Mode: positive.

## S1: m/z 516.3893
strong (>30%): 359.2066 [C18H31O7+ (C10H23N lost)] 305.2472 165.0912 [C10H13O2+] 133.0861 121.0649 [C8H9O+] 89.0598 85.1013 [C6H13+]
medium (5-30%): 516.3835 499.3640 [C28H51O7+ (NH3 lost)] 261.2220 [C18H29O+] 209.1173 [C12H17O3+] 177.1129 163.1119 [C11H15O+] 147.0805 [C10H11O+] 93.0700 [C7H9+] 87.0443 [C4H7O2+]
weak (<5%): 514.3262 349.2720 315.1807 [C16H27O6+] 271.1540 [C14H23O5+] 167.1070 149.0959 135.1168 121.1012 107.0852 104.1072 95.0494 83.0858 [C6H11+]
Annotation: Tentatively CCCCCCCCCCc1ccc(OCCOCCOCCOCCOCCOCCO)cc1 or a related isomer (C28H50O7, [M+NH4]+). Likely class: Benzene and substituted derivatives. Eluted at 10.8 min.
Candidates for C28H50O7 [M+NH4]+, with the chance of each: CCCCCCCCCCc1ccc(OCCOCCOCCOCCOCCOCCO)cc1 30%; CCCCCCCC(C)(C)c1ccc(OCCOCCOCCOCCOCCOCCO)cc1 (in silico) 3%; none of these 67%

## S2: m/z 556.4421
strong (>30%): 133.0860 [C6H13O3+] 89.0598 [C4H9O2+]
medium (5-30%): 539.4153 [C28H59O9+ (NH3 lost)] 257.2481 [C16H33O2+] 177.1122 [C8H17O4+] 117.0910 [C6H13O2+] 87.0440 [C4H7O2+] 85.1013 [C6H13+]
weak (<5%): 556.4395 [C28H62NO9+ precursor] 371.2284 327.2008 301.2744 283.1750 213.2216 172.9527 161.1181 145.9647 131.0703 130.0862 115.0744 113.1326 111.1170 107.0704 99.1168 97.1014 [C7H13+] 83.0856
Annotation: Tentatively Octaethylene glycol monododecyl ether, CCCCCCCCCCCCOCCOCCOCCOCCOCCOCCOCCOCCO or a related isomer (C28H58O9, [M+NH4]+). Likely class: Organooxygen compounds. Eluted at 10.9 min.
Candidates for C28H58O9 [M+NH4]+, with the chance of each: Octaethylene glycol monododecyl ether, CCCCCCCCCCCCOCCOCCOCCOCCOCCOCCOCCOCCO 58%; none of these 42%

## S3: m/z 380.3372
strong (>30%): 195.1230 [C8H19O5+ (C12H27N lost)] 133.0860 89.0598 85.1013 [C6H13+]
medium (5-30%): 363.3124 223.1545 [C10H23O5+ (C10H23N lost)] 177.1125 165.1121 [C7H17O4+] 151.0973 [C6H15O4+] 147.1018 [C7H15O3+] 141.1637 [C10H21+] 117.0910 [C6H13O2+] 107.0705 [C4H11O3+] 99.1168 [C7H15+] 97.1011 [C7H13+] 83.0857 [C6H11+]
weak (<5%): 334.2787 257.2464 190.0729 127.1125 111.1165 97.0648 87.0445
Annotation: Likely 3,6,9,12-Tetraoxatetracosan-1-ol, CCCCCCCCCCCCOCCOCCOCCOCCO or a close isomer (C20H42O5, [M+NH4]+). Likely class: Organooxygen compounds. Eluted at 10.9 min.
Candidates for C20H42O5 [M+NH4]+, with the chance of each: 3,6,9,12-Tetraoxatetracosan-1-ol, CCCCCCCCCCCCOCCOCCOCCOCCO 81%; 2-[2-[2-[2-(3-methylundecoxy)ethoxy]ethoxy]ethoxy]ethanol, CCCCCCCCC(C)CCOCCOCCOCCOCCO 6%; none of these 13%

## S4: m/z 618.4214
strong (>30%): 117.0546 [C5H9O3+]
medium (5-30%): 618.4228 [C32H60NO10+ precursor] 291.2318 [C19H31O2+] 247.2056 [C17H27O+] 165.0913 [C10H13O2+] 161.0807 [C7H13O4+] 147.0804 [C10H11O+] 121.0649 [C8H9O+] 89.0599 [C4H9O2+] 87.0440 [C4H7O2+] 85.1012 [C6H13+]
weak (<5%): 566.7681 335.2615 249.1354 209.1171 191.1066 167.1064 163.1128 149.0954 138.0751 135.0803 133.0862 [C6H13O3+] 131.0708 95.0493
Annotation: Tentatively CCCCCCCCCc1ccc(OCCOCCOCCOCCOCCOCCOCCOCC(=O)OC)cc1 or a related isomer (C32H56O10, [M+NH4]+). Likely class: Phenol ethers. Eluted at 10.9 min.
Candidates for C32H56O10 [M+NH4]+, with the chance of each: CCCCCCCCCc1ccc(OCCOCCOCCOCCOCCOCCOCCOCC(=O)OC)cc1 35%; CCCCCCCCCc1ccc(OCCOCCOCCOCCOCCOCCOCCOCCC(=O)O)cc1 7%; none of these 58%

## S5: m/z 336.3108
strong (>30%): 151.0964 [C6H15O4+ (C12H27N lost)] 89.0597
medium (5-30%): 319.2826 301.2891 133.0858 123.1167 [C9H15+] 121.1011 [C9H13+] 109.1011 [C8H13+] 107.0702 [C4H11O3+] 97.1011 [C7H13+] 95.0855 [C7H11+] 85.1012 [C6H13+] 83.0856 [C6H11+] 81.0700 [C6H9+]
weak (<5%): 161.1324 149.1324 147.1167 135.1167 [C10H15+] 133.1006 [C10H13+] 119.0855 114.0913 111.1167 [C8H15+] 107.0854 [C8H11+] 105.0698 100.0756 97.0648 93.0699 [C7H9+] 79.0544
Annotation: Likely Triethylene Glycol Monododecyl Ether, CCCCCCCCCCCCOCCOCCOCCO or a close isomer (C18H38O4, [M+NH4]+). Likely class: Organooxygen compounds. Eluted at 10.9 min.
Candidates for C18H38O4 [M+NH4]+, with the chance of each: Triethylene Glycol Monododecyl Ether, CCCCCCCCCCCCOCCOCCOCCO 78%; 2-[2-[2-(3-methylundecoxy)ethoxy]ethoxy]ethanol, CCCCCCCCC(C)CCOCCOCCOCCO 3%; none of these 19%

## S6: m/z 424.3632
strong (>30%): 133.0860 89.0598
medium (5-30%): 407.3368 [C22H47O6+ (NH3 lost)] 257.2484 239.1492 [C10H23O6+ (C12H27N lost)] 177.1125 151.0968 [C6H15O4+] 85.1013 [C6H13+]
weak (<5%): 363.3108 301.2741 221.1383 213.2216 195.1228 169.1954 149.0236 130.0863 117.0909 113.1325 111.1170 107.0705 99.1168 97.1014 95.0855 91.0759 91.0544 87.0441 83.0857 81.0700
Annotation: Likely Laureth-5, CCCCCCCCCCCCOCCOCCOCCOCCOCCO or a close isomer (C22H46O6, [M+NH4]+). Likely class: Organooxygen compounds. Eluted at 10.9 min.
Candidates for C22H46O6 [M+NH4]+, with the chance of each: Laureth-5, CCCCCCCCCCCCOCCOCCOCCOCCOCCO 82%; none of these 18%

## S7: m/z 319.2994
strong (>30%): 319.2993 [C22H39O+ precursor] 109.1012 [C8H13+] 95.0855 [C7H11+] 89.0598 81.0701 [C6H9+]
medium (5-30%): 301.2899 [C22H37+ (H2O lost)] 161.1325 [C12H17+ (C10H22O lost)] 151.1483 [C11H19+ (C11H20O lost)] 151.0965 149.1329 [C11H17+ (C11H22O lost)] 147.1169 [C11H15+ (C11H24O lost)] 137.1327 [C10H17+ (C12H22O lost)] 135.1163 [C10H15+ (C12H24O lost)] 133.1011 [C10H13+ (C12H26O lost)] 133.0862 123.1169 [C9H15+ (C13H24O lost)] 123.0803 [C8H11O+ (C14H28 lost)] 121.1012 [C9H13+ (C13H26O lost)] 107.0856 [C8H11+] 107.0704 97.1012 [C7H13+] 93.0699 [C7H9+] 91.0539 [C7H7+] 85.1014 [C6H13+] 83.0857 [C6H11+] 79.0543 [C6H7+]
weak (<5%): 119.0855 [C9H11+] 111.1167 [C8H15+]
Annotation: Tentative composition C22H39O+. Eluted at 11.0 min.

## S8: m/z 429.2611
strong (>30%): 429.2610 [C24H38NaO5+ precursor]
medium (5-30%): 359.0309 317.1357 [C16H22NaO5+ (C8H16 lost)] 301.1418 [C16H22NaO4+ (C8H16O lost)] 270.2652 212.2067 169.1203 [C8H18NaO2+] 123.1163 [C9H15+] 123.0421 [C5H8NaO2+] 109.1010 [C8H13+] 107.0854 [C8H11+] 95.0858 [C7H11+] 91.0575
weak (<5%): 174.8427 97.0653 [C6H9O+]
Annotation: Likely formula C24H38O5 ([M+Na]+, ion C24H38NaO5+). Eluted at 11.0 min.

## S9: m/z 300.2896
strong (>30%): 300.2898 [C18H38NO2+ precursor] 283.2632 [C18H35O2+ (NH3 lost)]
medium (5-30%): 282.2798 [C18H36NO+ (H2O lost)] 258.2795 [C16H36NO+ (C2H2O lost)] 133.0857 123.1168 [C9H15+ (C9H23NO2 lost)] 109.1013 [C8H13+ (C10H25NO2 lost)] 97.1014 [C7H13+] 95.0856 [C7H11+] 89.0596 85.1012 [C6H13+] 83.0857 [C6H11+] 81.0701 [C6H9+]
weak (<5%): 240.2701 239.2381 [C16H31O+ (C2H7NO lost)] 226.7763 224.1078 168.0516
Annotation: Likely Palmitoylethanolamide, CCCCCCCCCCCCCCCC(=O)NCCO or a close isomer (C18H37NO2, [M+H]+). Likely class: Organonitrogen compounds. Eluted at 11.0 min.
Candidates for C18H37NO2 [M+H]+, with the chance of each: Palmitoylethanolamide, CCCCCCCCCCCCCCCC(=O)NCCO 75%; 2-aminoethyl hexadecanoate, CCCCCCCCCCCCCCCC(=O)OCCN 4%; none of these 21%

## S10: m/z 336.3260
strong (>30%): 336.3262 [C22H42NO+ precursor] 319.3009 301.2892 [C22H37+ (H2O + NH3 lost)] 151.0966 135.1167 [C10H15+] 123.1169 [C9H15+] 121.1012 [C9H13+] 109.1013 [C8H13+] 97.1011 [C7H13+] 95.0855 [C7H11+] 89.0598 83.0857 [C6H11+] 81.0701 [C6H9+]
medium (5-30%): 161.1327 [C12H17+ (C10H25NO lost)] 149.1327 [C11H17+ (C11H25NO lost)] 147.1170 [C11H15+ (C11H27NO lost)] 137.1328 [C10H17+ (C12H25NO lost)] 133.1012 [C10H13+] 133.0863 119.0855 [C9H11+] 111.1166 [C8H15+] 107.0857 [C8H11+] 105.0701 [C8H9+] 100.0758 [C5H10NO+] 97.0651 [C6H9O+] 93.0700 [C7H9+] 91.0543 [C7H7+] 85.1014 [C6H13+]
Annotation: Tentative composition C22H42NO+. Eluted at 11.0 min.

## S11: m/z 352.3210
strong (>30%): 335.2945 [C22H39O2+ (NH3 lost)] 123.1168 [C9H15+] 109.1012 [C8H13+] 95.0855 [C7H11+] 81.0700 [C6H9+]
medium (5-30%): 352.3212 [C22H42NO2+ precursor] 317.2841 [C22H37O+ (H2O + NH3 lost)] 299.2724 209.1901 [C14H25O+ (C8H17NO lost)] 193.1586 [C13H21O+ (C9H21NO lost)] 175.1483 [C13H19+ (C9H23NO2 lost)] 161.1325 [C12H17+ (C10H25NO2 lost)] 151.1480 [C11H19+] 149.1323 [C11H17+] 141.1272 [C9H17O+] 137.1325 [C10H17+] 135.1169 [C10H15+] 133.1012 [C10H13+] 127.1118 [C8H15O+] 121.1013 [C9H13+] 119.0857 [C9H11+] 111.1169 [C8H15+] 107.0856 [C8H11+] 105.0701 [C8H9+] 97.1012 [C7H13+] 93.0699 [C7H9+] 83.0857 [C6H11+] 79.0544 [C6H7+]
Annotation: A weak lead: FA 22:3, C22H38O2, [M+NH4]+. Eluted at 11.0 min.

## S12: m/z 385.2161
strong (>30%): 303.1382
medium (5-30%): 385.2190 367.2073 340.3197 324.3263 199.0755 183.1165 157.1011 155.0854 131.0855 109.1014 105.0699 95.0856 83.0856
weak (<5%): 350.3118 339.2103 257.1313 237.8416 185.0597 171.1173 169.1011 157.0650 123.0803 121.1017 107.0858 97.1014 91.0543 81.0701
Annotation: Ranked ion formulas (unconfirmed): C27H29O2+ (score 0.75, explains 84%); C19H33N2O4S+ (score 0.24, explains 84%). If C27H29O2+: main product ions: 339.2103 C26H27+, 303.1382 C21H19O2+, 199.0755 C13H11O2+, 183.1165 C14H15+, 171.1173 C13H15+, 169.1011 C13H13+, 157.1011 C12H13+, 157.0650 C11H9O+, 155.0854 C12H11+, 131.0855 C10H11+, 123.0803 C8H11O+, 121.1017 C9H13+, 109.1014 C8H13+, 107.0858 C8H11+, 105.0699 C8H9+, 97.1014 C7H13+, 95.0856 C7H11+, 91.0543 C7H7+, 83.0856 C6H11+, 81.0701 C6H9+. Eluted at 11.0 min.

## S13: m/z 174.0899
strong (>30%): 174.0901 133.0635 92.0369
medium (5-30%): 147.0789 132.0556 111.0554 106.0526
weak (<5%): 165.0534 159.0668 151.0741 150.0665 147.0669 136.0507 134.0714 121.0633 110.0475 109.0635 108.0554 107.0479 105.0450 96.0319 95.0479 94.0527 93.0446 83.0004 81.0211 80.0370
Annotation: Precursor loses HCN to 147.0789. Small ions: 134.0714 C7H8N3+, 132.0556 C7H6N3+. Eluted at 11.1 min.

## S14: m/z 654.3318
strong (>30%): 637.3057 [C33H51O8P2+ (NH3 lost)] 581.2432 [C29H43O8P2+ (C4H11N lost)] 525.1819 [C25H35O8P2+ (C8H19N lost)] 337.0244 [C11H15O8P2+]
medium (5-30%): 469.1177 [C21H27O8P2+ (C12H27N lost)] 393.0870 [C15H23O8P2+] 239.0461 [C11H12O4P+] 147.1166 [C11H15+] 83.0492 [C5H7O+]
weak (<5%): 618.3370 275.9645 226.2299 161.1317
Annotation: [M+NH4]+ of C33H50O8P2; best candidate, uncertain: CC(C)(C)c1ccc(OP2(=O)OCC3(CO2)COP(=O)(Oc2ccc(C(C)(C)C)cc2C(C)(C)C)OC3)c(C(C)(C)C)c1. Likely class: Organic phosphoric acids and derivatives. Eluted at 11.1 min.
Candidates for C33H50O8P2 [M+NH4]+, with the chance of each: CC(C)(C)c1ccc(OP2(=O)OCC3(CO2)COP(=O)(Oc2ccc(C(C)(C)C)cc2C(C)(C)C)OC3)c(C(C)(C)C)c1 66%; none of these 34%

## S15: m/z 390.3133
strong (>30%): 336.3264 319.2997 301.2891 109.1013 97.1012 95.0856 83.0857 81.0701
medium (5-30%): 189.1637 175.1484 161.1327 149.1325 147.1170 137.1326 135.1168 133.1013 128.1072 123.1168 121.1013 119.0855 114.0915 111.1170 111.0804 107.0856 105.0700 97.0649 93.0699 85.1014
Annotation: Small ions: 161.1327 C12H17+, 149.1325 C11H17+, 147.1170 C11H15+, 137.1326 C10H17+, 135.1168 C10H15+, 133.1013 C10H13+, 128.1072 C7H14NO+, 123.1168 C9H15+, 121.1013 C9H13+, 119.0855 C9H11+, 114.0915 C6H12NO+, 111.1170 C8H15+, 111.0804 C7H11O+, 109.1013 C8H13+, 107.0856 C8H11+, 105.0700 C8H9+, 97.1012 C7H13+, 97.0649 C6H9O+, 95.0856 C7H11+, 93.0699 C7H9+, 85.1014 C6H13+, 83.0857 C6H11+, 81.0701 C6H9+. Eluted at 11.1 min.

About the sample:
Source given for the study: environmental samples
Mass spectrometer: Q Exactive
Study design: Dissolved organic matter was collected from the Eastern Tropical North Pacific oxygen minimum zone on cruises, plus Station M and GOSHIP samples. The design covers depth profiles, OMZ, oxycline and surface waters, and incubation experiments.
Sample metadata: material: dissolved organic matter from seawater (PPL extract); method: C18 reverse phase, Q Exactive, positive ESI; extract: solid phase extraction (PPL), methanol; setting: AMZ; latitude and longitude as deposited: 18.50 N, 108.50 W
Project: Lab ETNP 2017 and 2018
MassIVE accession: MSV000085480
